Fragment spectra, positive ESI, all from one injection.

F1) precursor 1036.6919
84.044  19 [C4H6NO+] | 86.096  100 [C5H12N+] | 102.055  14 [C4H8NO2+] | 199.180  20 [C11H23N2O+] | 201.123  13 [C9H17N2O3+] | 227.176  20 [C12H23N2O2+] | 342.203  16 | 352.249  15 | 370.259  17 | 455.287  18
Identity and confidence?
Likely formula C53H93N7O13 ([M+H]+, ion C53H94N7O13+). Class: Peptidomimetics. Confidence 0.97. RT 9.0 min.
Ranked candidates for C53H93N7O13 [M+H]+: Surfactin C, CC(C)CCCCCCCCCC1CC(O)=NC(CCC(=O)O)C(O)=NC(CC(C)C)C(O)=NC(CC(C)C)C(O)=NC(C(C)C)C(O)=NC(CC(=O)O)C(O)=NC(CC(C)C)C(O)=NC(CC(C)C)C(=O)O1 30% | CCCCCCCCCCCCC1CC(=O)NC(CCC(=O)O)C(=O)NC(CC(C)C)C(=O)NC(CC(C)C)C(=O)NC(C(C)C)C(=O)NC(CC(=O)O)C(=O)NC(CC(C)C)C(=O)NC(CC(C)C)C(=O)O1 15% | CC(C)CCCCCCCCCCC1OC(=O)C(CC(C)C)NC(=O)C(CC(C)C)NC(=O)C(CC(=O)O)NC(=O)C(C(C)C)NC(=O)C(CC(C)C)NC(=O)C(CC(C)C)NC(=O)C(CCC(=O)O)NC1=O 7% | CCC(C)CCCCCCCCC1CC(O)=NC(CCC(=O)O)C(O)=NC(CC(C)C)C(O)=NC(CC(C)C)C(O)=NC(C(C)C)C(O)=NC(CC(=O)O)C(O)=NC(CC(C)C)C(O)=NC(CC(C)C)C(=O)O1 6% | CCC(C)CCCCCCCCC1CC(=O)NC(CCC(=O)O)C(=O)NC(CC(C)C)C(=O)NC(CC(C)C)C(=O)NC(C(C)C)C(=O)NC(CC(=O)O)C(=O)NC(CC(C)C)C(=O)NC(C(C)CC)C(=O)O1 5% | other 37%

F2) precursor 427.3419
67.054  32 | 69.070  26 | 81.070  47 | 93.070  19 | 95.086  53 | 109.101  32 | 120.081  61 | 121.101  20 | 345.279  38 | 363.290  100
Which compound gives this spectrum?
Low-mass fragments fit 121.101 C9H13+, 120.081 C8H10N+, 109.101 C8H13+, 95.086 C7H11+, 93.070 C7H9+, 81.070 C6H9+, 69.070 C5H9+, 67.054 C5H7+. Possible markers: 120.081 (phenylalanine immonium). No formula scored well. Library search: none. RT 8.9 min.

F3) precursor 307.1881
55.054  3 [C4H7+] | 67.054  3 [C5H7+] | 69.070  3 [C5H9+] | 81.070  5 [C6H9+] | 93.070  3 [C7H9+] | 95.086  4 [C7H11+] | 109.064  4 [C7H9O+ (loss of C9H19NaO3)] | 165.127  10 [C11H17O+ (loss of C5H11NaO3)] | 289.216  7 | 307.189  100 [precursor]
Annotation?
Likely formula C16H28O4 ([M+Na]+, ion C16H28NaO4+). This ion alone may not settle the call. Confidence 0.84. RT 4.9 min.

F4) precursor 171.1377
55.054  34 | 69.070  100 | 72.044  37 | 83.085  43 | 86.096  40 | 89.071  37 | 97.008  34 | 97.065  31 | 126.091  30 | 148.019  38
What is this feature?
Low-mass fragments fit 126.091 C7H12NO+, 97.065 C6H9O+, 83.085 C6H11+, 69.070 C5H9+, 55.054 C4H7+. No formula scored well. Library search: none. RT 3.6 min.

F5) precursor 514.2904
67.054  20 [C5H7+] | 69.070  14 [C5H9+] | 81.070  25 [C6H9+] | 95.086  27 [C7H11+] | 109.101  11 [C8H13+] | 120.966  73 | 245.226  11 [C18H29+] | 337.274  76 [C21H37O3+ (loss of C3H9NNaO4P)] | 359.256  31 [C21H36NaO3+ (loss of C3H10NO4P)] | 457.232  100 [C21H39NaO7P+ (loss of C3H7N)]
Best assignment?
Likely formula C24H46NO7P ([M+Na]+, ion C24H46NNaO7P+). Class: Glycerophospholipids. A better scan would help confirm this. Confidence 0.79. RT 5.7 min.
Ranked candidates for C24H46NO7P [M+Na]+: CCCCCC=CCC=CCCCCCCCC(=O)OCC(O)COP(=O)(O)OCCNC (in silico) 14% | other 86%

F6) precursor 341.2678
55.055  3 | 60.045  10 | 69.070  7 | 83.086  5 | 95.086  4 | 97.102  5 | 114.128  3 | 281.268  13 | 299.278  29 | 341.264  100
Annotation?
Low-mass fragments fit 114.128 C7H16N+, 97.102 C7H13+, 95.086 C7H11+, 83.086 C6H11+, 69.070 C5H9+, 60.045 C2H6NO+, 55.055 C4H7+. No formula scored well. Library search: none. RT 6.8 min.

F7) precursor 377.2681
57.070  5 [C4H9+] | 69.070  4 [C5H9+] | 71.086  6 [C5H11+] | 81.070  5 [C6H9+] | 89.060  12 | 95.086  5 [C7H11+] | 109.101  4 [C8H13+] | 133.086  4 | 345.243  4 | 377.267  100 [precursor]
Annotation?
Likely formula C21H38O4 ([M+Na]+, ion C21H38NaO4+). Confidence 0.89. RT 7.4 min.
Ranked candidates for C21H38O4 [M+Na]+: CCCCCC(C)(O)CCC1CCC(=O)C1CCCCCCC(=O)O 8% | other 92%

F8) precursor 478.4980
55.055  2 [C4H7+] | 57.070  11 [C4H9+] | 58.029  2 [C2H4NO+] | 69.070  3 [C5H9+] | 71.086  6 [C5H11+] | 85.101  3 [C6H13+] | 200.237  15 [C13H30N+] | 268.263  2 [C17H34NO+] | 380.389  3 [C25H50NO+ (loss of C7H14)] | 478.498  100 [precursor]
Best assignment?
[M+H]+ of C32H63NO; a weak lead is N-[(Z)-octadec-9-enyl]tetradecanamide, CCCCCCCCC=CCCCCCCCCNC(=O)CCCCCCCCCCCCC or something close to it. Class: Fatty Acyls. Confidence 0.52. RT 11.1 min.

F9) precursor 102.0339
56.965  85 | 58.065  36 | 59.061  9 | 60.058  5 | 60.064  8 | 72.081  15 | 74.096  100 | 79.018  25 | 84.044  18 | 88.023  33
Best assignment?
No formula scored well. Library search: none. RT 11.7 min.

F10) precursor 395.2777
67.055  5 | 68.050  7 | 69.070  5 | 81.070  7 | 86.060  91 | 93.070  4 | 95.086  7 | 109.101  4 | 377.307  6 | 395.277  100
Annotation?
Low-mass fragments fit 95.086 C7H11+, 86.060 C4H8NO+, 81.070 C6H9+, 69.070 C5H9+, 68.050 C4H6N+, 67.055 C5H7+. No formula scored well. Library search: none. RT 6.6 min.

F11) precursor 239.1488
57.070  6 [C4H9+ (loss of C6H14O6)] | 67.054  4 | 69.070  4 [C5H9+ (loss of C5H14O6)] | 81.070  4 [C6H9+ (loss of C4H14O6)] | 89.060  100 [C4H9O2+ (piece *CCOCCO)] | 94.029  5 | 95.086  8 [C7H11+ (loss of C3H12O6)] | 130.086  6 | 133.086  35 [C6H13O3+ (piece *CCOCCOCCO)] | 239.148  4 [precursor]
Which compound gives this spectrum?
Likely pentaethylene glycol, OCCOCCOCCOCCOCCO (C10H22O6, [M+H]+). Class: Organooxygen compounds. Confidence 0.86. RT 9.8 min.
Ranked candidates for C10H22O6 [M+H]+: pentaethylene glycol, OCCOCCOCCOCCOCCO 86% | other 14%

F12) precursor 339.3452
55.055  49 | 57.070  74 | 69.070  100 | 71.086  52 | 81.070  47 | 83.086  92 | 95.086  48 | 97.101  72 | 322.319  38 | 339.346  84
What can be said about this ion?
A weak lead: FA 22:1 amide, C22H43NO, [M+H]+. What was isolated is the M+1 isotope of that ion. Confidence 0.91. RT 9.7 min.

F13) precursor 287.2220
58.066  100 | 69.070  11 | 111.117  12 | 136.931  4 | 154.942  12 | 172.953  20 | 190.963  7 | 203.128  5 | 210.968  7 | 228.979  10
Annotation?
Composition C16H31O4+; not identified further. A better scan would help confirm this. Some main peaks are unassigned, so the spectrum may be mixed. RT 6.5 min.

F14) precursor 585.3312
57.070  67 [C4H9+] | 71.086  54 [C5H11+] | 81.070  30 [C6H9+] | 83.086  20 [C6H11+] | 85.101  35 [C6H13+] | 95.086  50 [C7H11+] | 97.102  24 [C7H13+] | 109.101  26 [C8H13+] | 267.268  30 [C18H35O+] | 341.306  100 [C21H41O3+]
Which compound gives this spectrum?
A weak lead: SQMG 18:0, C27H52O11S, [M+H]+. Confidence 0.56. RT 6.7 min.

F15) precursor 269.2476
55.055  25 [C4H7+] | 67.054  22 [C5H7+] | 69.070  43 [C5H9+] | 81.070  46 [C6H9+ (loss of C11H24O2)] | 83.086  31 [C6H11+ (loss of C11H22O2)] | 95.086  59 [C7H11+ (loss of C10H22O2)] | 97.101  20 [C7H13+ (loss of C10H20O2)] | 109.101  32 [C8H13+ (loss of C9H20O2)] | 228.233  59 | 269.248  100 [precursor]
Best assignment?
Composition C17H33O2+; not identified further. Confidence 1.00. RT 6.5 min.

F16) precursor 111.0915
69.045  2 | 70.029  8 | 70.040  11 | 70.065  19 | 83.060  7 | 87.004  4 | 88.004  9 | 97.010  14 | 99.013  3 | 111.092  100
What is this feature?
Best ion formula, uncertain: C6H11N2+. RT 11.2 min.

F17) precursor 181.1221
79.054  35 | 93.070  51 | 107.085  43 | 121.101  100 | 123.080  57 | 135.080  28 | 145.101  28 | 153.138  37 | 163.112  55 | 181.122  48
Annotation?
Losses from the precursor: H2O to 163.112, 2 H2O to 145.101, C2H6O to 135.080, C2H4O2 to 121.101. Low-mass fragments fit 121.101 C9H13+, 107.085 C8H11+, 93.070 C7H9+, 79.054 C6H7+. No formula scored well. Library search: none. RT 2.9 min.

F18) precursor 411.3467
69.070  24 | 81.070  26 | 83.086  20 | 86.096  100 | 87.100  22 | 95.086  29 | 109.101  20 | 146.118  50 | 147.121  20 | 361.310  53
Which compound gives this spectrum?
Low-mass fragments fit 146.118 C7H16NO2+, 109.101 C8H13+, 95.086 C7H11+, 86.096 C5H12N+, 83.086 C6H11+, 81.070 C6H9+, 69.070 C5H9+. Possible markers: 86.096 (leucine or isoleucine immonium). No formula scored well. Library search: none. RT 9.1 min.

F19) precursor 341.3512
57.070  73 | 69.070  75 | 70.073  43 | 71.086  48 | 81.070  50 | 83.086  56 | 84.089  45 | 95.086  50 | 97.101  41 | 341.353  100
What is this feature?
Low-mass fragments fit 97.101 C7H13+, 95.086 C7H11+, 83.086 C6H11+, 81.070 C6H9+, 71.086 C5H11+, 69.070 C5H9+, 57.070 C4H9+. Tentative formulas, best first: C21H45N2O+ (score 0.50, explains 68%). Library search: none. RT 9.6 min.

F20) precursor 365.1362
67.054  1 [C5H7+] | 69.070  1 [C5H9+] | 81.070  2 [C6H9+] | 93.070  1 [C7H9+] | 95.086  2 [C7H11+] | 243.099  5 [C13H16NaO3+ (loss of C7H6O2)] | 263.161  4 | 333.245  1 | 347.258  1 | 365.136  100 [precursor]
Best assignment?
Best ion formula, uncertain: C20H22NaO5+. Confidence 0.80. RT 5.6 min.

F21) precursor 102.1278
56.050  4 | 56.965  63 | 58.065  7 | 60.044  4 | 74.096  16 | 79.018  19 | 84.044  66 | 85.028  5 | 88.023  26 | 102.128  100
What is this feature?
Composition C6H16N+; not identified further. RT 5.2 min.

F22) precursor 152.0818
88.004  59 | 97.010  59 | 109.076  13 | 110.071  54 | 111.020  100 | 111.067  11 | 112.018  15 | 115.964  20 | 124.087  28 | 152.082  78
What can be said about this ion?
Best ion formula, uncertain: C7H10N3O+. RT 11.4 min.

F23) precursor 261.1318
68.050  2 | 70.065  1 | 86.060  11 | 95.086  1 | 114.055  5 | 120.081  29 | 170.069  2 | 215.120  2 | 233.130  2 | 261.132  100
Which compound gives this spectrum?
Low-mass fragments fit 120.081 C8H10N+, 114.055 C5H8NO2+, 86.060 C4H8NO+, 68.050 C4H6N+. Possible markers: 120.081 (phenylalanine immonium). No formula scored well. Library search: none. RT 7.0 min.

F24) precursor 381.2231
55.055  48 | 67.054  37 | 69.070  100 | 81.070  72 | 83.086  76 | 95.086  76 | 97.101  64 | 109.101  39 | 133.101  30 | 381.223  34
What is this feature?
Tentative formulas, best first: C16H33N2O8+ (score 0.54, explains 96%); C28H29O+ (score 0.38, explains 96%). Assuming C16H33N2O8+: fragments: 133.101 C10H13+, 109.101 C8H13+, 97.101 C7H13+, 95.086 C7H11+, 83.086 C6H11+, 81.070 C6H9+, 69.070 C5H9+, 67.054 C5H7+, 55.055 C4H7+. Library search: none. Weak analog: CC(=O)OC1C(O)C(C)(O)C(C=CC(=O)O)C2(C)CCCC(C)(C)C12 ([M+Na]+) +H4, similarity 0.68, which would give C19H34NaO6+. RT 5.9 min.

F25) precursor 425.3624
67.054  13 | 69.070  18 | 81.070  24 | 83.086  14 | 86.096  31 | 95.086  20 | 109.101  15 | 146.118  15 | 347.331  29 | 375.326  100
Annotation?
Low-mass fragments fit 146.118 C7H16NO2+, 109.101 C8H13+, 95.086 C7H11+, 86.096 C5H12N+, 83.086 C6H11+, 81.070 C6H9+, 69.070 C5H9+, 67.054 C5H7+. Possible markers: 86.096 (leucine or isoleucine immonium). No formula scored well. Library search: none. RT 9.5 min.

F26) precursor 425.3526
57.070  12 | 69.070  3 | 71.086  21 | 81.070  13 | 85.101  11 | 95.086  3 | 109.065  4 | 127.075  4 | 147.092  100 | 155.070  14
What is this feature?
Tentative formulas, best first: C28H45N2O+ (score 0.86, explains 88%). The first would be C28H44N2O as [M+H]+. Assuming C28H45N2O+: fragments: 147.092 C9H11N2+, 85.101 C6H13+, 81.070 C6H9+, 71.086 C5H11+, 57.070 C4H9+. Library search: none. RT 10.4 min.

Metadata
Sample origin: Labrenzia alba
Acquired on: Q Exactive Plus
Preparation in this study: Bacterial cultures extracted with ethyl acetate; Q Exactive Plus, electrospray positive mode.
Extract: ethyl acetate
Material: bacterial culture extract from marine coral isolate
Method: Q Exactive Plus, positive ESI
Study: 18 Bacterial Strains 03092020
Keywords: marine, bacteria
Accession: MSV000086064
